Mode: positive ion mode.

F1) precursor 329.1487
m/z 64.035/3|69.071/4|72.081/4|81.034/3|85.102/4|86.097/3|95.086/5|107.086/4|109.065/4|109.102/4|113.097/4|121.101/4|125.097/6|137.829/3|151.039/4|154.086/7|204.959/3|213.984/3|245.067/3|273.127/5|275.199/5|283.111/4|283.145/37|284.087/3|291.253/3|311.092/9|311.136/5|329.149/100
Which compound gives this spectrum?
Best ion formula, uncertain: C18H21N2O4+. This ion alone may not settle the call. Retention 11.4 min.
Peak formulas, by exact mass: 69.071 C5H9+; 72.081 C4H10N+; 81.034 C5H5O+; 85.102 C6H13+; 86.097 C5H12N+; 95.086 C7H11+; 107.086 C8H11+; 109.065 C7H9O+; 109.102 C8H13+; 113.097 C7H13O+; 121.101 C9H13+; 125.097 C8H13O+; 151.039 C8H7O3+; 154.086 C8H12NO2+; 283.145 C17H19N2O2+ (CH2O2 lost); 329.149 precursor

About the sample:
Source given for the study: cereal vinegar sediment (food)
Acquired on: Q Exactive HF-X
Run details: extract: 80% methanol; method: positive mode, HSS T3, Q Exactive HF-X; material: cereal vinegar sediment
Data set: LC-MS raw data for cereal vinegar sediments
